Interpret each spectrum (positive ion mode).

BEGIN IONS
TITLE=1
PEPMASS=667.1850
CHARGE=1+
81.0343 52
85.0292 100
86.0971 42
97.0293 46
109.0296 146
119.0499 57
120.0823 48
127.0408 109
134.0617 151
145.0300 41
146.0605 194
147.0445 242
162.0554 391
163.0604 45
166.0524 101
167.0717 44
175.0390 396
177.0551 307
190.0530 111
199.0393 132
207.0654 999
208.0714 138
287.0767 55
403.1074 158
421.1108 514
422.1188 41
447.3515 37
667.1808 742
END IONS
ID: Fragment formulas: 207.0654 C11H11O4+, 177.0551 C10H9O3+, 175.0390 C10H7O3+, 147.0445 C9H7O2+. Ion C28H36NaO17+, likely [M+Na]+ of C28H36O17; structure open. Likely class: Carboxylic acids and derivatives. Retention 2.9 min.
Chance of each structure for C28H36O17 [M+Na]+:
- COc1cc(C=CC(=O)OC2C(O)C(CO)OC2(COC(C)=O)OC2OC(COC(C)=O)C(O)C(O)C2OC(C)=O)ccc1O (10%)
- other (90%)

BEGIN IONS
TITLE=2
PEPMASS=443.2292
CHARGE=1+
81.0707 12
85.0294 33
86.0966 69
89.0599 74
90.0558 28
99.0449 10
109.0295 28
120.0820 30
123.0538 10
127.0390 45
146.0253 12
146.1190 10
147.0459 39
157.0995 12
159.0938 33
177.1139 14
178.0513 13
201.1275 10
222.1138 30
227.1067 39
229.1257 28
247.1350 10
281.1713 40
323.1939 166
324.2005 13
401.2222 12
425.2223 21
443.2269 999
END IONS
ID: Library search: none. No formula scored well. Small ions: 99.0449 C5H7O2+, 90.0558 C3H8NO2+, 89.0599 C4H9O2+, 86.0966 C5H12N+, 85.0294 C4H5O2+, 81.0707 C6H9+. Often a marker: 89.0599 (polyethylene glycol unit), 86.0966 (leucine or isoleucine immonium); isomers are possible. Retention 2.9 min.

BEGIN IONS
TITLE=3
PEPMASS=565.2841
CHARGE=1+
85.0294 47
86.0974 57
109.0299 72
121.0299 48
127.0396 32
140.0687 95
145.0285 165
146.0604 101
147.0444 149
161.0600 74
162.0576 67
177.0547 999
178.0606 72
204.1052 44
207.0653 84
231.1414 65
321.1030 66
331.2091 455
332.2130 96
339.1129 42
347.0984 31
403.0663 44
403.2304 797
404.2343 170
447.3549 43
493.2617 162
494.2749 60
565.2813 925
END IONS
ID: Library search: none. No formula scored well. Neutral losses: C6H10O5 to 403.2304. Small ions: 86.0974 C5H12N+. Retention 2.9 min.

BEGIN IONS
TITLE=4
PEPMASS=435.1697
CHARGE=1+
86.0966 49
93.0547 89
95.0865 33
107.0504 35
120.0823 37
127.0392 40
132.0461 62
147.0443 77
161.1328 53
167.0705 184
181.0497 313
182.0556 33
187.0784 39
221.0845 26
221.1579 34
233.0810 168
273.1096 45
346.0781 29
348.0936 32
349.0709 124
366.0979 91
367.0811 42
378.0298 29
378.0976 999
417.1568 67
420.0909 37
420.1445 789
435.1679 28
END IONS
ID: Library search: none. No formula scored well. Small ions: 161.1328 C12H17+, 93.0547 C3H9O3+. Retention 2.9 min.

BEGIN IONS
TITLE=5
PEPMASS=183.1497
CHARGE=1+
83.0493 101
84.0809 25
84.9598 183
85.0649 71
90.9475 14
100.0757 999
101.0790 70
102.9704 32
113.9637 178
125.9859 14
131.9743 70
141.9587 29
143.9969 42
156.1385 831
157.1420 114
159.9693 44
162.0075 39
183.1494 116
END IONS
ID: Ion C10H19N2O+, likely [M+H]+ of C10H18N2O; structure open. This scan alone may not settle the call. Retention 2.9 min.

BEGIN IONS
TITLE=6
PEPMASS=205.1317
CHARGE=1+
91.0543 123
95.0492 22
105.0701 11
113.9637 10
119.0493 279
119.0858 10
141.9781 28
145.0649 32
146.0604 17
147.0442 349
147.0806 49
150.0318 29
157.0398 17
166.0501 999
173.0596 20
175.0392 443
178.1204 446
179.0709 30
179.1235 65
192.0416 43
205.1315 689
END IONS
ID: Peaks explained: 178.1204 C9H17NNaO+, 91.0543 C7H7+. Tentative composition C10H18N2NaO+. Much of the strong signal is not assigned to this ion. Retention 2.9 min.

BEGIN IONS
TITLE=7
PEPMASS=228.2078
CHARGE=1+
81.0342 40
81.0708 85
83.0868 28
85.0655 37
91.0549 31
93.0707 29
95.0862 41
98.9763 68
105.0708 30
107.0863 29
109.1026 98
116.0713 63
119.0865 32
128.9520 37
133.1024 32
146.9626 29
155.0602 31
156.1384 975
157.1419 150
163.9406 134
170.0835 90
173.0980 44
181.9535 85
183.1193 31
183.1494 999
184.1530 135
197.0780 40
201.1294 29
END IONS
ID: Tentative composition C12H26N3O+. This scan alone may not settle the call. Retention 2.9 min.

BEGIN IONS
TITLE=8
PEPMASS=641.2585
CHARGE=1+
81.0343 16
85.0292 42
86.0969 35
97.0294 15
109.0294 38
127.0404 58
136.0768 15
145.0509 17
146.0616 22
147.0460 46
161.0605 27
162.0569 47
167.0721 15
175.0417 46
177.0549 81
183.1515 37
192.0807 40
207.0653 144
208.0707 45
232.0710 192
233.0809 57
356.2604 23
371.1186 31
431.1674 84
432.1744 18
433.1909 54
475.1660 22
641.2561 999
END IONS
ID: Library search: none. No formula scored well. Small ions: 109.0294 C6H5O2+, 97.0294 C5H5O2+, 86.0969 C5H12N+, 85.0292 C4H5O2+, 81.0343 C5H5O+. Often a marker: 86.0969 (leucine or isoleucine immonium); isomers are possible. Retention 2.9 min.

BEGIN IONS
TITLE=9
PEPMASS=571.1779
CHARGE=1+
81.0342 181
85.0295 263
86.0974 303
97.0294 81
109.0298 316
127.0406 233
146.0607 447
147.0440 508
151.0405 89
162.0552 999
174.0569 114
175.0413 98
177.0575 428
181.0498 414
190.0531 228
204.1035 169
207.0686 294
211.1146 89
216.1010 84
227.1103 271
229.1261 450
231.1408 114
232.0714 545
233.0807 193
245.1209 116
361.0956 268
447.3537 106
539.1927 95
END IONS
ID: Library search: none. No formula scored well. Small ions: 97.0294 C5H5O2+, 86.0974 C5H12N+, 81.0342 C5H5O+. Often a marker: 86.0974 (leucine or isoleucine immonium); isomers are possible. Retention 2.9 min.

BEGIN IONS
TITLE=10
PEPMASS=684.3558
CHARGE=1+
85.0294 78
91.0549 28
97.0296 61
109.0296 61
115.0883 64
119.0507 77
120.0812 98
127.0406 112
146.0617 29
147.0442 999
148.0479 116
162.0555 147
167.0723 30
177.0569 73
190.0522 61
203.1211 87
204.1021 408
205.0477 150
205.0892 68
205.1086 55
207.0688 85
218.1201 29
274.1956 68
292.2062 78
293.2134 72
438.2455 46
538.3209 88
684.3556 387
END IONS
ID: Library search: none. No formula scored well. Small ions: 120.0812 C8H10N+, 85.0294 C4H5O2+. Retention 2.9 min.

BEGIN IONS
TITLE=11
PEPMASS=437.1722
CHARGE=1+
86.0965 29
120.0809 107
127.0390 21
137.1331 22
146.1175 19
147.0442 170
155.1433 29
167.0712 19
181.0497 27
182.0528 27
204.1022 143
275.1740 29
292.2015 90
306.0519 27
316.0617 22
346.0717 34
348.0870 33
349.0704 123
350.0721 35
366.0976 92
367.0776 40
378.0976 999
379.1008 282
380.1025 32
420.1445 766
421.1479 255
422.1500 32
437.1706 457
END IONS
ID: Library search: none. Candidate ion formulas, none certain: C24H25N2O6+ (69% of fragment height); C22H27ClN4NaO2+ (79% of fragment height); C19H30N2NaO6S+ (76% of fragment height). Under C24H25N2O6+: assigned ions: 420.1445 C24H22NO6+, 378.0976 C21H16NO6+, 147.0442 C9H7O2+. Neutral losses: NH3 to 420.1445, C3H9N to 378.0976. Retention 2.9 min.

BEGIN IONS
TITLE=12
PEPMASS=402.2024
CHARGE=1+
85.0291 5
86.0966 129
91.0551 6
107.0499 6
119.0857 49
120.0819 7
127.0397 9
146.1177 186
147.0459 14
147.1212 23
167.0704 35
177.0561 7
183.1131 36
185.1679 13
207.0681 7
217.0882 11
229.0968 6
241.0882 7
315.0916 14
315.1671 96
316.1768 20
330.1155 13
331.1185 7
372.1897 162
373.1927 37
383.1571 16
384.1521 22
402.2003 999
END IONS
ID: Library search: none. No formula scored well. Small ions: 119.0857 C9H11+, 86.0966 C5H12N+. Often a marker: 86.0966 (leucine or isoleucine immonium); isomers are possible. Retention 2.9 min.

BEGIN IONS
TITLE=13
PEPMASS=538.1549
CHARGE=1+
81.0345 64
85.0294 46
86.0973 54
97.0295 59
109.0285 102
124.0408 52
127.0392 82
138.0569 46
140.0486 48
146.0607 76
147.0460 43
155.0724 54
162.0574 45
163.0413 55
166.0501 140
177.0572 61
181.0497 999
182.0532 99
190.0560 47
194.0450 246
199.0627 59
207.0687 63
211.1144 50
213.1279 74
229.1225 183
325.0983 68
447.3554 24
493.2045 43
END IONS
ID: Fragments: 229.1225 C15H17O2+, 194.0450 C9H8NO4+, 181.0497 C9H9O4+, 166.0501 C8H8NO3+. Ion C24H28NO13+, likely [M+H]+ of C24H27NO13; structure open. Retention 2.9 min.

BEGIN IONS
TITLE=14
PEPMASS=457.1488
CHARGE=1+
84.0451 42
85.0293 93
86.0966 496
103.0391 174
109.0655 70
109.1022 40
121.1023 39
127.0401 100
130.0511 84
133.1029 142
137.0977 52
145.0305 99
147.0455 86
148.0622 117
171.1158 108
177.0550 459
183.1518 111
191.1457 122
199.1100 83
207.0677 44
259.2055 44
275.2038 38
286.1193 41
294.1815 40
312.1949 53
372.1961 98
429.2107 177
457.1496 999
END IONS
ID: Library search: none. No formula scored well. Small ions: 109.1022 C8H13+, 109.0655 C7H9O+, 103.0391 C4H7O3+, 86.0966 C5H12N+, 85.0293 C4H5O2+, 84.0451 C4H6NO+. Often a marker: 86.0966 (leucine or isoleucine immonium); isomers are possible. Retention 2.9 min.

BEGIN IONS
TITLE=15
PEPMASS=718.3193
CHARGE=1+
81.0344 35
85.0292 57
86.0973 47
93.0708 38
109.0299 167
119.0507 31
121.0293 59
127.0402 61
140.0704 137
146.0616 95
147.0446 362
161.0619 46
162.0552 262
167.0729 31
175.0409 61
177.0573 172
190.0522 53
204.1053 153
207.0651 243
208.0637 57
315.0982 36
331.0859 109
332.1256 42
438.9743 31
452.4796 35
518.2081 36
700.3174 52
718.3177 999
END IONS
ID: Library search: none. No formula scored well. Small ions: 93.0708 C7H9+, 86.0973 C5H12N+, 85.0292 C4H5O2+, 81.0344 C5H5O+. Retention 2.9 min.

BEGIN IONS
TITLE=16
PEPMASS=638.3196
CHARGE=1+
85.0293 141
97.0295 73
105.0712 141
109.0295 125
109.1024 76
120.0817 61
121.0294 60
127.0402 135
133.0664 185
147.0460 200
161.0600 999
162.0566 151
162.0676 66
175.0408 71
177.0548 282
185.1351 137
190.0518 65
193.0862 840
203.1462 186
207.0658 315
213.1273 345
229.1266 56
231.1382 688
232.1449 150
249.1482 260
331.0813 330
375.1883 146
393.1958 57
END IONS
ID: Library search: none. No formula scored well. Small ions: 120.0817 C8H10N+, 109.0295 C6H5O2+, 85.0293 C4H5O2+. Retention 2.9 min.

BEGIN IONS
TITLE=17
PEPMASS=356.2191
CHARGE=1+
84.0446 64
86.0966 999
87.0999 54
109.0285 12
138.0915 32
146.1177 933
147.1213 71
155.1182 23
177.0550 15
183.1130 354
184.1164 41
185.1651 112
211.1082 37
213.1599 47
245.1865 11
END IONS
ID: Tentative composition C17H30N3O5+. Retention 2.9 min.
Chance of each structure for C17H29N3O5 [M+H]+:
- CCC(C)C(NC(=O)C(NC(=O)C1CCC(=O)N1)C(C)C)C(=O)OC (in silico) (6%)
- COC(=O)C(CC(C)C)NC(=O)C(NC(=O)C1CCC(=O)N1)C(C)C (in silico) (4%)
- other (90%)

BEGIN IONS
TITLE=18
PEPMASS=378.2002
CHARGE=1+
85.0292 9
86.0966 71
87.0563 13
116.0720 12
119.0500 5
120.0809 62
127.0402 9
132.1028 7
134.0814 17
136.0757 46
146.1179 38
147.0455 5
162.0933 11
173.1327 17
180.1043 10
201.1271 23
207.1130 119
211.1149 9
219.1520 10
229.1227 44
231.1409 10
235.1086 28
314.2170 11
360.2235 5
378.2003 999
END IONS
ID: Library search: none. No formula scored well. Small ions: 173.1327 C13H17+, 146.1179 C7H16NO2+, 134.0814 C5H12NO3+, 132.1028 C6H14NO2+, 120.0809 C8H10N+, 87.0563 C3H7N2O+, 86.0966 C5H12N+, 85.0292 C4H5O2+. Often a marker: 120.0809 (phenylalanine immonium), 86.0966 (leucine or isoleucine immonium); isomers are possible. Retention 2.9 min.

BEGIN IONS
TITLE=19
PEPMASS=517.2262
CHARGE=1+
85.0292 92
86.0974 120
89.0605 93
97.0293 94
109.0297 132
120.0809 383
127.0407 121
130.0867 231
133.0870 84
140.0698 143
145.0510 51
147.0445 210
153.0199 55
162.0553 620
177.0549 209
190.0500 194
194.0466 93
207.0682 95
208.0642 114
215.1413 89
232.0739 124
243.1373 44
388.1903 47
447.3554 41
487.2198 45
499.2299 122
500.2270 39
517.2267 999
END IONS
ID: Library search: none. No formula scored well. Small ions: 130.0867 C6H12NO2+, 120.0809 C8H10N+, 97.0293 C5H5O2+, 89.0605 C4H9O2+, 86.0974 C5H12N+, 85.0292 C4H5O2+. Often a marker: 120.0809 (phenylalanine immonium), 86.0974 (leucine or isoleucine immonium); isomers are possible. Retention 2.9 min.

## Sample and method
Sample origin: Zea mays
Mass spectrometer: Q-Exactive
Preparation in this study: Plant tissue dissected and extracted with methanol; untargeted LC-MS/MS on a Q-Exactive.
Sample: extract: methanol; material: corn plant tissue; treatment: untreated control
Title: Corn-Bacillus Interaction V
Repository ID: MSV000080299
